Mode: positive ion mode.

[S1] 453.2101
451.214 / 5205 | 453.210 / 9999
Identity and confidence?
Ion formula C18H38KO10+; adduct and structure open. This ion alone may not settle the call. It comes off at 157 s.

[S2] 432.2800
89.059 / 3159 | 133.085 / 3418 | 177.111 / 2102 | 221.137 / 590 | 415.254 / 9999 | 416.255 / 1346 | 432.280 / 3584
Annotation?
Likely Nonaethylene glycol, OCCOCCOCCOCCOCCOCCOCCOCCOCCO (C18H38O10, [M+NH4]+). Likely class: Organooxygen compounds. Confidence 0.87. It comes off at 159 s.
Fragment ions: 89.059 = C4H9O2+ from *CCOCCO; 133.085 = C6H13O3+ from *CCOCCOCCO; 177.111 = C8H17O4+ from *CCOCCOCCOCCO; 221.137 = C10H21O5+ from *CCOCCOCCOCCOCCO; 415.254 = C18H39O10+; 432.280 = C18H42NO10+ (precursor)
Candidates for C18H38O10 [M+NH4]+, with the chance of each: Nonaethylene glycol, OCCOCCOCCOCCOCCOCCOCCOCCOCCO 0.87; other 0.13

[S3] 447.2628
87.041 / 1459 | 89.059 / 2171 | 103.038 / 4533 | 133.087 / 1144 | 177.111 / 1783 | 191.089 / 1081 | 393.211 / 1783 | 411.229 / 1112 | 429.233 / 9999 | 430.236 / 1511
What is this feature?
Small ions: 133.087 C6H13O3+, 103.038 C4H7O3+, 89.059 C4H9O2+. Commonly read as 89.059 (polyethylene glycol unit), though other structures fit. It comes off at 160 s.

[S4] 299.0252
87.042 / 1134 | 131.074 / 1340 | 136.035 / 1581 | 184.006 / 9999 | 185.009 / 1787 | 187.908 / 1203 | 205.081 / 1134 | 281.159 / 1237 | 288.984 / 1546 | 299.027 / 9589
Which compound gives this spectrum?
Best ion formula, uncertain: C10H11N4O3S2+. A better scan would help confirm this. Confidence 0.72. It comes off at 162 s.
Fragment ions: 131.074 = C9H9N+•; 184.006 = C7H6NO3S+; 299.027 = C10H11N4O3S2+ (precursor)
Candidates for C10H10N4O3S2 [M+H]+, with the chance of each: Cc1nnc(NS(=O)(=O)c2ccc(NC=O)cc2)s1 (in silico) 0.08; 4-[(5-methyl-1,3,4-thiadiazol-2-yl)sulfamoyl]benzamide, Cc1nnc(NS(=O)(=O)c2ccc(C(N)=O)cc2)s1 0.03; other 0.89

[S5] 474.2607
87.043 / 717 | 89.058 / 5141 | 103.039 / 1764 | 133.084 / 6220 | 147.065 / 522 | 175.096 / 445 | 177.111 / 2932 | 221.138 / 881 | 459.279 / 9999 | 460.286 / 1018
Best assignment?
Small ions: 103.039 C4H7O3+, 87.043 C4H7O2+. It comes off at 165 s.

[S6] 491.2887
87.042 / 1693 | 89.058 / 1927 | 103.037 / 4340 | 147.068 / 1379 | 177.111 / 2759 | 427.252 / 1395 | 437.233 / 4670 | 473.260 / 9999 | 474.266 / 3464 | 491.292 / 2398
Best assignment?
Best ion formula, uncertain: C28H44O5P+. This spectrum alone may not be enough to confirm it. Much of the strong signal is not assigned to this ion. It comes off at 166 s.

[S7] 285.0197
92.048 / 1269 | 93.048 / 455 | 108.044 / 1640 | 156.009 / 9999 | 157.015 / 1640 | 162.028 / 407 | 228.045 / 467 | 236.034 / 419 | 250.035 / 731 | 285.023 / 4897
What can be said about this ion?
Tentatively Sulfachloropyridazine, Nc1ccc(S(=O)(=O)Nc2ccc(Cl)nn2)cc1 (C10H9ClN4O2S, [M+H]+). A better scan would help confirm this. Confidence 0.53. It comes off at 169 s.
Fragment ions: 108.044 = C6H6NO+; 156.009 = C4H4N4OS+•; 285.023 = C10H10ClN4O2S+ (precursor)
Candidates for C10H9ClN4O2S [M+H]+, with the chance of each: Sulfachloropyridazine, Nc1ccc(S(=O)(=O)Nc2ccc(Cl)nn2)cc1 0.53; Sulfaclozine, Nc1ccc(S(=O)(=O)Nc2cncc(Cl)n2)cc1 0.32; other 0.15

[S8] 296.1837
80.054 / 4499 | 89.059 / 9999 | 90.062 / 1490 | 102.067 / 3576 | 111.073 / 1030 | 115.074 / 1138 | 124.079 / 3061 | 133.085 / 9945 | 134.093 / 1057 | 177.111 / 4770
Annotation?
Small ions: 89.059 C4H9O2+. Commonly read as 89.059 (polyethylene glycol unit), though other structures fit. Formula candidates: C16H26NO4+ (score 0.16, explains 45%). It comes off at 179 s.

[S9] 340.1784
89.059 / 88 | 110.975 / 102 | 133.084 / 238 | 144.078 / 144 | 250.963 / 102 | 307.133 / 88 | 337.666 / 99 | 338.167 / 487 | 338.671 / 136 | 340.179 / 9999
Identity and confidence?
Small ions: 89.059 C4H9O2+. Commonly read as 89.059 (polyethylene glycol unit), though other structures fit. It comes off at 183 s.

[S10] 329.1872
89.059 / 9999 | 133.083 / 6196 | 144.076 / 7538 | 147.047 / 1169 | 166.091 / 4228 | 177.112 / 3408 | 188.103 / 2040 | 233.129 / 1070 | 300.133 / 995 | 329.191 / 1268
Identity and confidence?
Small ions: 89.059 C4H9O2+. Commonly read as 89.059 (polyethylene glycol unit), though other structures fit. It comes off at 183 s.

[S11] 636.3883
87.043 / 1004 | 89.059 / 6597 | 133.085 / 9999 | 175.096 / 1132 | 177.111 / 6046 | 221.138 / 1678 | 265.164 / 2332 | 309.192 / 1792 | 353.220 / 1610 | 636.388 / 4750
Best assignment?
Small ions: 89.059 C4H9O2+, 87.043 C4H7O2+. Commonly read as 89.059 (polyethylene glycol unit), though other structures fit. It comes off at 183 s.

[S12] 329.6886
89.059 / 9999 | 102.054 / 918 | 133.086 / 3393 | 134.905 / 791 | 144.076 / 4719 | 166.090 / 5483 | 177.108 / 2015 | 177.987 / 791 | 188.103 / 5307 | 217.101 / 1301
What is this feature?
Small ions: 89.059 C4H9O2+. Commonly read as 89.059 (polyethylene glycol unit), though other structures fit. It comes off at 184 s.

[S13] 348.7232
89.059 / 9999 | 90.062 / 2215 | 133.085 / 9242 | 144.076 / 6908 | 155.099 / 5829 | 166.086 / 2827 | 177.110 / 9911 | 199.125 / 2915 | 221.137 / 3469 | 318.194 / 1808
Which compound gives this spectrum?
Small ions: 144.076 C5H10N3O2+, 89.059 C4H9O2+. Commonly read as 89.059 (polyethylene glycol unit), though other structures fit. It comes off at 187 s.

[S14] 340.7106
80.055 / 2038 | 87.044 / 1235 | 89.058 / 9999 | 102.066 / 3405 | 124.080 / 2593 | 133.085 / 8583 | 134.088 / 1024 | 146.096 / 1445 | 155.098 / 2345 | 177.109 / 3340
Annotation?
Small ions: 87.044 C4H7O2+. It comes off at 188 s.

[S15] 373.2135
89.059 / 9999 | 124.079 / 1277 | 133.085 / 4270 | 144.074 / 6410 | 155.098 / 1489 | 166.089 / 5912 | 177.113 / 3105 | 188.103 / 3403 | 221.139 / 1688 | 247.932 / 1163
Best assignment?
Likely magnesium adduct ion: MgC11H33N4O8+. Confidence 0.58. It comes off at 191 s.

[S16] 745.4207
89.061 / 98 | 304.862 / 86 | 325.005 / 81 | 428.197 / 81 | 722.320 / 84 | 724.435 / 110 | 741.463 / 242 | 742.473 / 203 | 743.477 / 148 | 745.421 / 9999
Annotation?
Best ion formula, uncertain: C32H66NaO17+. A better scan would help confirm this. It comes off at 191 s.

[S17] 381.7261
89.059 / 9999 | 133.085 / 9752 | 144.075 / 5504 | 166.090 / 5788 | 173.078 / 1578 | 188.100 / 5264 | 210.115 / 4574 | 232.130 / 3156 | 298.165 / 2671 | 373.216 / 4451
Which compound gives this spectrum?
Small ions: 89.059 C4H9O2+. Commonly read as 89.059 (polyethylene glycol unit), though other structures fit. It comes off at 191 s.

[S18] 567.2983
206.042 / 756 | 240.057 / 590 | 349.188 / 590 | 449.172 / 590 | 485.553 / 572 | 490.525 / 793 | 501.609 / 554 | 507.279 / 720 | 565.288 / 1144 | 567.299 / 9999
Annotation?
Best ion formula, uncertain: C24H48NaO13+. This ion alone may not settle the call. It comes off at 192 s.

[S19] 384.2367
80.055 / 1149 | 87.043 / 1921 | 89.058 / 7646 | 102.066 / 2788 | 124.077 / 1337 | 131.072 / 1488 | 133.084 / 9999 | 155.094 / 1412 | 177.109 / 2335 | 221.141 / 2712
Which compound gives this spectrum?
Best ion formula, uncertain: C20H34NO6+. A better scan would help confirm this. It comes off at 195 s.

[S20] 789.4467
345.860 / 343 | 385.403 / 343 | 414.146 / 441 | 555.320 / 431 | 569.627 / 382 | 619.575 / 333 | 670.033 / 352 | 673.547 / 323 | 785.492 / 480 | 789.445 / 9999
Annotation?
Best ion formula, uncertain: C34H70NaO18+. This ion alone may not settle the call. It comes off at 195 s.

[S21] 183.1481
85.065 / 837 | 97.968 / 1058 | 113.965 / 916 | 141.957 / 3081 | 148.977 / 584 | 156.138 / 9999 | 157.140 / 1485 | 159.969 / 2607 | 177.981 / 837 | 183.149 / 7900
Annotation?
C10H19N2O+; most likely C10H18N2O as [M+H]+. No structure assigned. A better scan would help confirm this. Confidence 0.82. It comes off at 195 s.
Fragment ions: 85.065 = C5H9O+; 156.138 = C9H18NO+; 183.149 = C10H19N2O+ (precursor)

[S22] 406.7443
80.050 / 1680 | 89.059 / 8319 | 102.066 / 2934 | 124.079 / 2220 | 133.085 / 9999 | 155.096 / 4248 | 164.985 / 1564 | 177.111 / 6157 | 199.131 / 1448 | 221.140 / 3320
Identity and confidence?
Small ions: 89.059 C4H9O2+. Commonly read as 89.059 (polyethylene glycol unit), though other structures fit. It comes off at 197 s.

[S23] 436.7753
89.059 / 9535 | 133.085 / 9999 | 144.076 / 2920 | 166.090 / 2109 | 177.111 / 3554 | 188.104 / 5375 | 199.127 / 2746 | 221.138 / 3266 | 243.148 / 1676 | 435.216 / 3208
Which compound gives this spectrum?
Small ions: 144.076 C5H10N3O2+, 89.059 C4H9O2+. Commonly read as 89.059 (polyethylene glycol unit), though other structures fit. It comes off at 199 s.

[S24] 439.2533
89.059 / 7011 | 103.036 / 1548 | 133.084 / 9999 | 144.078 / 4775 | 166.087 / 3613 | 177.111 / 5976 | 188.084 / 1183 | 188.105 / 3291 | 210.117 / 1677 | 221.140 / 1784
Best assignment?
Best ion formula, uncertain: C20H39O10+. A better scan would help confirm this. Confidence 0.79. It comes off at 200 s.
Fragment ions: 89.059 = C4H9O2+; 177.111 = C8H17O4+

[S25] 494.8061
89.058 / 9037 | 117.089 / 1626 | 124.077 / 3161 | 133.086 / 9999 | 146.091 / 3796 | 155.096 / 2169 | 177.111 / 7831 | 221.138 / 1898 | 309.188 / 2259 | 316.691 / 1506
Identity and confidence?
Small ions: 146.091 C5H12N3O2+. It comes off at 207 s.

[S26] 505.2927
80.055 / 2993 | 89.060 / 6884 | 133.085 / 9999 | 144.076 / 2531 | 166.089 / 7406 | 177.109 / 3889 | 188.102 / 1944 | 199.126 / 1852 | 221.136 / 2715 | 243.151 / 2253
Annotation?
Small ions: 144.076 C5H10N3O2+, 89.060 C4H9O2+. Commonly read as 89.060 (polyethylene glycol unit), though other structures fit. It comes off at 208 s.

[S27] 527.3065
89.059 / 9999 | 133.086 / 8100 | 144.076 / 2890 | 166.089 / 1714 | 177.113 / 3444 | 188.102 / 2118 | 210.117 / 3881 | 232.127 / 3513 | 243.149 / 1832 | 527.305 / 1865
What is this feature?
Best ion formula, uncertain: C24H47O12+. A better scan would help confirm this. Confidence 0.81. It comes off at 210 s.
Fragment ions: 89.059 = C4H9O2+; 133.086 = C6H13O3+; 177.113 = C8H17O4+; 527.305 = C24H47O12+ (precursor)

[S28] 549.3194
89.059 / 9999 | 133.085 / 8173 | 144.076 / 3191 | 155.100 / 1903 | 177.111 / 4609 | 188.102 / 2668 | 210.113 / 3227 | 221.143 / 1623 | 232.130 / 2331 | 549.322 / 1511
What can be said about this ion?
Small ions: 144.076 C5H10N3O2+, 89.059 C4H9O2+. Commonly read as 89.059 (polyethylene glycol unit), though other structures fit. It comes off at 212 s.

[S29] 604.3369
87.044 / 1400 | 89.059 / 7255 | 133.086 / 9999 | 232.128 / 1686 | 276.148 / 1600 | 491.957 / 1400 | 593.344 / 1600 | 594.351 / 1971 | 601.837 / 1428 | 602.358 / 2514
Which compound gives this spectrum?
Small ions: 133.086 C6H13O3+, 89.059 C4H9O2+, 87.044 C4H7O2+. Commonly read as 133.086 (polyethylene glycol unit), 89.059 (polyethylene glycol unit), though other structures fit. It comes off at 217 s.

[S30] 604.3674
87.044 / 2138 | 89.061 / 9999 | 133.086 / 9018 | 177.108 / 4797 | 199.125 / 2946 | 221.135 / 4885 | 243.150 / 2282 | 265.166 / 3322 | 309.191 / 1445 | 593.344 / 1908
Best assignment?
Best ion formula, uncertain: C30H54NO11+. A better scan would help confirm this. It comes off at 218 s.

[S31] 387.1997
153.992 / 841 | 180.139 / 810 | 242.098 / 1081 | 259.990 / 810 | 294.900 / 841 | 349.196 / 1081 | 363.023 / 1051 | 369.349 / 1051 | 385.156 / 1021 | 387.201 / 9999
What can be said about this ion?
Best ion formula, uncertain: C17H32NaO8+. This ion alone may not settle the call. It comes off at 218 s.

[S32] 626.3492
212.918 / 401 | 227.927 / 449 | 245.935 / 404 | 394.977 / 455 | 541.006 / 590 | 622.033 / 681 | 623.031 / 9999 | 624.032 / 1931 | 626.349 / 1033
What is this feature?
Best ion formula, uncertain: C30H53NNaO11+. This ion alone may not settle the call. Much of the strong signal is not assigned to this ion. It comes off at 219 s.

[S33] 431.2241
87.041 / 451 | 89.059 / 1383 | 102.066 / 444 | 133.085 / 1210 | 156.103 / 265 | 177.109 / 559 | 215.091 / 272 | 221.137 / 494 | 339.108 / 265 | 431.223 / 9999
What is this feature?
Best ion formula, uncertain: C19H36NaO9+. This ion alone may not settle the call. It comes off at 221 s.

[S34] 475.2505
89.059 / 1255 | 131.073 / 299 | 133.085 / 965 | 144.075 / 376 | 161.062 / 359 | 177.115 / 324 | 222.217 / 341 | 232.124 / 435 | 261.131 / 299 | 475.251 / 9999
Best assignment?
Best ion formula, uncertain: C21H40NaO10+. This ion alone may not settle the call. It comes off at 225 s.

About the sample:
Source: Homo sapiens
Instrument: maXis impact HD
Study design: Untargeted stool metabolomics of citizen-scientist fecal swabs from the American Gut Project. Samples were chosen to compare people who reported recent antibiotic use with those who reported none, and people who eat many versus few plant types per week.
Material: stool (fecal swab)
Method: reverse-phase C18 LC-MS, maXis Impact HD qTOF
Extract: 90% ethanol-water
Dataset: American Gut Phase 1 - Metabolomics
